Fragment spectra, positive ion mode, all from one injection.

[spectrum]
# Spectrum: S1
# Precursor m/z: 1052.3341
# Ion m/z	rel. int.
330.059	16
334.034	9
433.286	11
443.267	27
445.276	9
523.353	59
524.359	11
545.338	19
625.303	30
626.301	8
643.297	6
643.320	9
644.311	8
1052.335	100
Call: Tentative composition C39H66N7NaO17P3S+. Likely class: Fatty Acyls. Retention time: 713 s. Energy setting: 15.

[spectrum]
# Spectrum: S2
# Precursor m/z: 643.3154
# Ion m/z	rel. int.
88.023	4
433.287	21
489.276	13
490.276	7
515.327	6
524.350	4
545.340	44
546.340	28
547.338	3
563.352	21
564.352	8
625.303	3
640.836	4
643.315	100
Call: Tentatively CCCCCC=CCC=CCCCCCCCC(=O)SCCNC(=O)CCNC(=O)C(O)C(C)(C)COP(=O)(O)O or a related isomer (C29H53N2O8PS, [M+Na]+). Likely class: Carboxylic acids and derivatives. Another ion of the same compound would help confirm this. Retention time: 719 s. Energy setting: 15.
Annotated peaks: 545.340 C29H50N2NaO4S+ (loss of H3PO4); 563.352 C29H53N2NaO5P+ (loss of SO3); 625.303 C29H51N2NaO7PS+ (loss of H2O); 643.315 C29H53N2NaO8PS+ precursor

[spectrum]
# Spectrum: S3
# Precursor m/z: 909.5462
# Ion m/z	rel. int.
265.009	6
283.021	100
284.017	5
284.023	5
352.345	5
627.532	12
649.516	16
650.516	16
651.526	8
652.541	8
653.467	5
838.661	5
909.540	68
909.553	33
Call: C47H83NaO13P+; most likely C47H83O13P as [M+Na]+. No structure assigned. Retention time: 703 s. Energy setting: 15.

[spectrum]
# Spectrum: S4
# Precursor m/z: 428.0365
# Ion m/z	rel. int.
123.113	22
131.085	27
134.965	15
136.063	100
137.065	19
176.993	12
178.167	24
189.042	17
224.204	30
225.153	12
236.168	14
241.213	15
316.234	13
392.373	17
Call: The ion is C10H16N5O10P2+. This scan alone may not settle the call. Retention time: 713 s. Energy setting: 15.

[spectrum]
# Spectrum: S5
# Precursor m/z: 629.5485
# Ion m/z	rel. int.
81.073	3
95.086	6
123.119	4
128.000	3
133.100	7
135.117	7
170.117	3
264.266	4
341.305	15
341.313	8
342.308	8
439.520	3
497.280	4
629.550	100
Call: Not annotated. Retention time: 708 s. Energy setting: 15.

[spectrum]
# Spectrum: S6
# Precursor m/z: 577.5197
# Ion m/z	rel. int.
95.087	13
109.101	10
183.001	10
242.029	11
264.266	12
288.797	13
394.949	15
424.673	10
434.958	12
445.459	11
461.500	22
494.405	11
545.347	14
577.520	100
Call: Tentative composition C37H69O4+. This scan alone may not settle the call. Some main peaks are unassigned, so the spectrum may be mixed. Retention time: 711 s. Energy setting: 15.

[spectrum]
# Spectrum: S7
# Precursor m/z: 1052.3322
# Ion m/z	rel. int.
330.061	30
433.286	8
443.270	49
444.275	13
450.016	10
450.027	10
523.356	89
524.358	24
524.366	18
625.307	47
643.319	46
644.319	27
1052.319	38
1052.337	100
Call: Tentative composition C39H66N7NaO17P3S+. Retention time: 703 s. Energy setting: 15.

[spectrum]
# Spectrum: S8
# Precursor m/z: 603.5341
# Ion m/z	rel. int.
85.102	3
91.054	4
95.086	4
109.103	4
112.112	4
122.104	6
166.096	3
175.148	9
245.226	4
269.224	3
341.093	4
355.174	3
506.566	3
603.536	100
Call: No annotation. Retention time: 703 s. Energy setting: 15.

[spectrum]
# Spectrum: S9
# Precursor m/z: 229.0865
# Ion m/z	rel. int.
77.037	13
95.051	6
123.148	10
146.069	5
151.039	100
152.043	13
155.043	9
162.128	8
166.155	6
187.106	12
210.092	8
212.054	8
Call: C14H13O3+; most likely C14H12O3 as [M+H]+. No structure assigned. Retention time: 703 s. Energy setting: 15.
Ranked candidates for C14H12O3 [M+H]+: 0.08 oxybenzone, COc1ccc(C(=O)c2ccccc2)c(O)c1; 0.04 Salicylic acid p-tolyl ester, Cc1ccc(OC(=O)c2ccccc2O)cc1; 0.88 other
Annotated peaks: 77.037 C6H5+; 151.039 C8H7O3+ (loss of C6H6)

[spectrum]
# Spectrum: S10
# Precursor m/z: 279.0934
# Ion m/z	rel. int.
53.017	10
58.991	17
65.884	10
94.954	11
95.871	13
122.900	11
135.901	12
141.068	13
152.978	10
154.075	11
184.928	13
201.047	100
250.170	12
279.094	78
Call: [M+H]+ of C18H15OP; best candidate, uncertain: Triphenylphosphine oxide, O=P(c1ccccc1)(c1ccccc1)c1ccccc1. Retention time: 705 s. Energy setting: 15.

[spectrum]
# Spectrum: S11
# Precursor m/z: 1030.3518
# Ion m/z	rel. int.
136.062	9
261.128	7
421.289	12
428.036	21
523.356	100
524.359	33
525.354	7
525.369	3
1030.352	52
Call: The ion is C39H67N7O17P3S+. Some main peaks are unassigned, so the spectrum may be mixed. Retention time: 720 s. Energy setting: 15.

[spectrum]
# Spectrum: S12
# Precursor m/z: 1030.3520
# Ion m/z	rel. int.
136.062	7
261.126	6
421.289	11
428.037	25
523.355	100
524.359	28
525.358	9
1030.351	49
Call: The ion is C39H67N7O17P3S+. Some main peaks are unassigned, so the spectrum may be mixed. Retention time: 709 s. Energy setting: 15.

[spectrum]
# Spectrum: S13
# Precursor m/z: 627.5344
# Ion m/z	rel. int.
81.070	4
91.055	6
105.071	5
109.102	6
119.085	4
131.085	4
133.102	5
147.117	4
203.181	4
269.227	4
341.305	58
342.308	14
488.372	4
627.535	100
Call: Tentative composition C41H71O4+. Retention time: 716 s. Energy setting: 15.
Annotated peaks: 81.070 C6H9+; 91.055 C7H7+; 109.102 C8H13+; 119.085 C9H11+; 131.085 C10H11+; 133.102 C10H13+; 147.117 C11H15+; 203.181 C15H23+; 269.227 C20H29+; 341.305 C21H41O3+; 627.535 C41H71O4+ precursor

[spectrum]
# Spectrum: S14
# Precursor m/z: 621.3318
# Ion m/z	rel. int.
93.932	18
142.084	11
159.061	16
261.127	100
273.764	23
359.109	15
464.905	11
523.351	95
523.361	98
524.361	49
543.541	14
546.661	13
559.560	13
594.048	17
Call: Tentatively CCCCCC=CCC=CCCCCCCCC(=O)SCCNC(=O)CCNC(=O)C(O)C(C)(C)COP(=O)(O)O or a related isomer (C29H53N2O8PS, [M+H]+). This scan alone may not settle the call. Retention time: 718 s. Energy setting: 15.
Ranked candidates for C29H53N2O8PS [M+H]+: 0.67 CCCCCC=CCC=CCCCCCCCC(=O)SCCNC(=O)CCNC(=O)C(O)C(C)(C)COP(=O)(O)O; 0.33 other
Annotated peaks: 142.084 C7H12NO2+; 359.109 C16H24O5PS+; 523.361 C29H52N2O4P+ (loss of H2O4S)

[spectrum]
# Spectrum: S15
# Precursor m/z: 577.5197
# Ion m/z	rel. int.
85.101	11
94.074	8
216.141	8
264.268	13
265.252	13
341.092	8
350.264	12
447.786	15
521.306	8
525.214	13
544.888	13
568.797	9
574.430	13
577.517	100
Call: Tentative composition C37H69O4+. This scan alone may not settle the call. Retention time: 711 s. Energy setting: 15.

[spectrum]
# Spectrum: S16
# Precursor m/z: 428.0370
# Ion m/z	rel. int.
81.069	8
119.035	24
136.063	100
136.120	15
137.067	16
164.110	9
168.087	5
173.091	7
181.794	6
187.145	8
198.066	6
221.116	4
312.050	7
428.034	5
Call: [M+H]+ of C10H15N5O10P2; best candidate, uncertain: Adenosine 3',5'-diphosphate, Nc1ncnc2c1ncn2C1OC(COP(=O)(O)O)C(OP(=O)(O)O)C1O. Retention time: 703 s. Energy setting: 15.
Ranked candidates for C10H15N5O10P2 [M+H]+: 0.57 Adenosine 3',5'-diphosphate, Nc1ncnc2c1ncn2C1OC(COP(=O)(O)O)C(OP(=O)(O)O)C1O; 0.05 adenosine-2'-5'-diphosphate, Nc1ncnc2c1ncn2C1OC(COP(=O)(O)O)C(O)C1OP(=O)(O)O; 0.38 other
Annotated peaks: 81.069 C6H9+; 173.091 C7H13N2O3+; 312.050 C8H16N3O6P2+; 428.034 C10H16N5O10P2+ precursor

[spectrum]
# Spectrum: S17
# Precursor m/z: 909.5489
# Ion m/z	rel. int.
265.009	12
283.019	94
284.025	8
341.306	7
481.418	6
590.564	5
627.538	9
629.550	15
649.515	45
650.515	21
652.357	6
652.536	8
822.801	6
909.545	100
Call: Tentatively the lipid PI 38:4 (C47H83O13P, [M+Na]+). Retention time: 712 s. Energy setting: 15.
Annotated peaks: 341.306 C21H41O3+; 909.545 C47H83NaO13P+ precursor

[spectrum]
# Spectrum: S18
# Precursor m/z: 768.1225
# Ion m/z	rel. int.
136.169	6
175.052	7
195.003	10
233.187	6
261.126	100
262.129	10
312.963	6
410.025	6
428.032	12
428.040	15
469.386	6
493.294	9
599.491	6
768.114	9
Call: [M+H]+ of C21H36N7O16P3S, probably Coenzyme a, CC(C)(COP(=O)(O)OP(=O)(O)OCC1OC(n2cnc3c(N)ncnc32)C(O)C1OP(=O)(O)O)C(O)C(=O)NCCC(=O)NCCS. Retention time: 710 s. Energy setting: 15.
Ranked candidates for C21H36N7O16P3S [M+H]+: 0.79 Coenzyme a, CC(C)(COP(=O)(O)OP(=O)(O)OCC1OC(n2cnc3c(N)ncnc32)C(O)C1OP(=O)(O)O)C(O)C(=O)NCCC(=O)NCCS; 0.10 CC(C)(COP(=O)(O)OP(=O)(O)OCC1OC(n2cnc3c(N)ncnc32)C(OP(=O)(O)O)C1O)C(O)C(=O)NCCC(=O)NCCS; 0.06 CC(C)(CC(O)C(=O)NCCC(=O)NCCS)OP(=O)(O)OP(=O)(O)OCC1OC(n2cnc3c(N)ncnc32)C(O)C1OP(=O)(O)O; 0.03 CC(C)(COP(=O)(OCC1OC(n2cnc3c(N)ncnc32)C(O)C1OP(=O)(O)O)OP(=O)(O)O)C(O)C(=O)NCCC(=O)NCCS; 0.02 other

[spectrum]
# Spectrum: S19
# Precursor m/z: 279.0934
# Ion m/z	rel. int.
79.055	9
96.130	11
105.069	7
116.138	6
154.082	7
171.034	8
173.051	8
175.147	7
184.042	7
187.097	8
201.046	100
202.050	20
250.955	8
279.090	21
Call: [M+H]+ of C18H15OP; best candidate, uncertain: Triphenylphosphine oxide, O=P(c1ccccc1)(c1ccccc1)c1ccccc1. Likely class: Benzene and substituted derivatives. Retention time: 705 s. Energy setting: 15.
Ranked candidates for C18H15OP [M+H]+: 0.62 Triphenylphosphine oxide, O=P(c1ccccc1)(c1ccccc1)c1ccccc1; 0.38 other
Annotated peaks: 201.046 C12H10OP+ (loss of C6H6); 279.090 C18H16OP+ precursor

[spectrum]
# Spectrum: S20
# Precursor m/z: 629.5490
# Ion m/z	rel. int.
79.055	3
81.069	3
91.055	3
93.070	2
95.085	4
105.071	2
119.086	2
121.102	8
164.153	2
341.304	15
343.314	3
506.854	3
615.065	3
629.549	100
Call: Unknown. Retention time: 719 s. Energy setting: 15.

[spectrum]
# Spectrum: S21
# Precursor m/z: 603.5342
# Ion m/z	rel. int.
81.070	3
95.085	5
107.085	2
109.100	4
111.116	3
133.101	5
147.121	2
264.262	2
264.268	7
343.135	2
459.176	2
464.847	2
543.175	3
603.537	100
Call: Tentative composition C39H71O4+. The call may need more than this one scan. Retention time: 713 s. Energy setting: 15.

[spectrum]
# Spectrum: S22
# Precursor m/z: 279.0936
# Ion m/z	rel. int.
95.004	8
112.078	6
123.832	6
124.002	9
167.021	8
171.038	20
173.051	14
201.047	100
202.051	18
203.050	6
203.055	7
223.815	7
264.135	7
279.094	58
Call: [M+H]+ of C18H15OP; best candidate, uncertain: Triphenylphosphine oxide, O=P(c1ccccc1)(c1ccccc1)c1ccccc1. This scan alone may not settle the call. Retention time: 715 s. Energy setting: 15.
Ranked candidates for C18H15OP [M+H]+: 0.58 Triphenylphosphine oxide, O=P(c1ccccc1)(c1ccccc1)c1ccccc1; 0.42 other
Annotated peaks: 201.047 C12H10OP+ (loss of C6H6); 279.094 C18H16OP+ precursor

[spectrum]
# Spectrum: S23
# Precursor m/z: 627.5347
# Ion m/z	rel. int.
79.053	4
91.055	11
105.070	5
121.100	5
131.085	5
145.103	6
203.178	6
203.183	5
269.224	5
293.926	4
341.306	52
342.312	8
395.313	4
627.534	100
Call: Tentative composition C41H71O4+. Retention time: 705 s. Energy setting: 15.
Annotated peaks: 79.053 C6H7+; 91.055 C7H7+; 105.070 C8H9+; 121.100 C9H13+; 131.085 C10H11+; 203.178 C15H23+; 269.224 C20H29+; 341.306 C21H41O3+; 395.313 C24H43O4+; 627.534 C41H71O4+ precursor

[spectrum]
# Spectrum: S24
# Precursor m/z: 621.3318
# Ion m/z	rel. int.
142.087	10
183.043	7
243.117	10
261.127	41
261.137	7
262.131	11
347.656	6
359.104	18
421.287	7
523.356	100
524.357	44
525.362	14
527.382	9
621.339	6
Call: Tentatively CCCCCC=CCC=CCCCCCCCC(=O)SCCNC(=O)CCNC(=O)C(O)C(C)(C)COP(=O)(O)O or a related isomer (C29H53N2O8PS, [M+H]+). Retention time: 718 s. Energy setting: 15.
Ranked candidates for C29H53N2O8PS [M+H]+: 0.43 CCCCCC=CCC=CCCCCCCCC(=O)SCCNC(=O)CCNC(=O)C(O)C(C)(C)COP(=O)(O)O; 0.57 other
Annotated peaks: 142.087 C7H12NO2+; 523.356 C29H51N2O4S+ (loss of H3PO4)

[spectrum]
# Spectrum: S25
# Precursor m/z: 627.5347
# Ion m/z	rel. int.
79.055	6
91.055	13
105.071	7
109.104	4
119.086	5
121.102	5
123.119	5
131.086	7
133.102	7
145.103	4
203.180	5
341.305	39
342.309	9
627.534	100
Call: Tentative composition C41H71O4+. Retention time: 706 s. Energy setting: 15.
Annotated peaks: 79.055 C6H7+; 91.055 C7H7+; 105.071 C8H9+; 119.086 C9H11+; 121.102 C9H13+; 131.086 C10H11+; 133.102 C10H13+; 203.180 C15H23+; 341.305 C21H41O3+; 627.534 C41H71O4+ precursor

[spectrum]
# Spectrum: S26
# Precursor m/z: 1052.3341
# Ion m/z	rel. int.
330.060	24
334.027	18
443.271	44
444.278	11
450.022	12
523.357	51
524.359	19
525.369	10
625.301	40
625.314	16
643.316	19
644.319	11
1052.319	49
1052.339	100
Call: Tentative composition C39H66N7NaO17P3S+. Retention time: 713 s. Energy setting: 15.

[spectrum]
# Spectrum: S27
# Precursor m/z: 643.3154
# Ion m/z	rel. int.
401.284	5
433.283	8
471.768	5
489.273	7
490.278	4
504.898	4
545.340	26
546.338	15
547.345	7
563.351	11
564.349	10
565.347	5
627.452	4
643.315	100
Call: The ion is C29H53N2NaO8PS+. Another ion of the same compound would help confirm this. Retention time: 719 s. Energy setting: 15.

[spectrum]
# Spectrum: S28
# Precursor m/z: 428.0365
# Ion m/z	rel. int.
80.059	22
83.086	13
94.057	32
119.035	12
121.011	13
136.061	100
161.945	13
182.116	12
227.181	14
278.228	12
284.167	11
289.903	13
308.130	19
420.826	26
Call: Tentative composition C10H16N5O10P2+. Retention time: 712 s. Energy setting: 15.

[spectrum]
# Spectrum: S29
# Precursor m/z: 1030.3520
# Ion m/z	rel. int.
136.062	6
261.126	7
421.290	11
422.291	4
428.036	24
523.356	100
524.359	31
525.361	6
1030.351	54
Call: The ion is C39H67N7O17P3S+. Some main peaks are unassigned, so the spectrum may be mixed. Retention time: 710 s. Energy setting: 15.

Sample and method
Acquired on: Waters SYNAPT G2-S
